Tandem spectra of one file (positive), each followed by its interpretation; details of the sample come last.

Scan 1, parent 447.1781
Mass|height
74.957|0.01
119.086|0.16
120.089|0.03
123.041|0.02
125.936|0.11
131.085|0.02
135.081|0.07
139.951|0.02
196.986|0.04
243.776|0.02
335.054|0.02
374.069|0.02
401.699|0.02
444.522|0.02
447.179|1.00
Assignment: By mass alone: 135.081 C9H11O+, 119.086 C9H11+.

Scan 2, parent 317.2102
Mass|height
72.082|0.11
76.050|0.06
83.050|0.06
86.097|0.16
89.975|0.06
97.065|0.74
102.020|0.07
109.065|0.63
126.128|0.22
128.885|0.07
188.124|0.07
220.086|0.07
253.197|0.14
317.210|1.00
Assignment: By mass alone: 126.128 C8H16N+, 109.065 C7H9O+, 97.065 C6H9O+, 86.097 C5H12N+. Often a marker: 86.097 (leucine or isoleucine immonium); isomers are possible.

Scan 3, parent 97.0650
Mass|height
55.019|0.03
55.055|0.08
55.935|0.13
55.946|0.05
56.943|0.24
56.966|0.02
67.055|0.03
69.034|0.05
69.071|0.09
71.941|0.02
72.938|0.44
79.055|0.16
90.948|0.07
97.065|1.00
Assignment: Precursor loses H2O to 79.055, CO to 69.071, C2H4 to 69.034, C2H2O to 55.055. By mass alone: 79.055 C6H7+, 69.071 C5H9+.

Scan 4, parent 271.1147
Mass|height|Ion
53.956|0.21|
71.086|0.38|C5H11+
75.958|0.23|
84.960|0.29|
95.086|0.44|C7H11+
99.045|0.26|C5H7O2+
109.102|0.51|C8H13+
109.958|0.25|
121.932|0.26|
123.045|0.46|C7H7O2+
135.117|0.34|C10H15+
149.060|0.77|C9H9O2+
161.060|0.35|C10H9O2+
175.075|0.93|C11H11O2+ (loss of H9NaO4)
177.965|0.25|
186.222|0.61|
197.079|1.00|C8H14NaO4+ (loss of C3H6O2)
212.166|0.26|
239.040|0.25|
253.158|0.79|
271.115|0.81|precursor
Assignment: Ion formula probably C11H20NaO6+. This spectrum alone may not be enough to confirm it. (p = 0.55).

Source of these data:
Mass spectrometer: Q Exactive
Preparation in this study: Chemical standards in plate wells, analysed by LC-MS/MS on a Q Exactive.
Sample metadata: material: chemical standards (plate 2); run type: standard; method: Q Exactive, re-run after instrument repair
Project: MSMS-Chooser - GNPS00002 CORRECT
Repository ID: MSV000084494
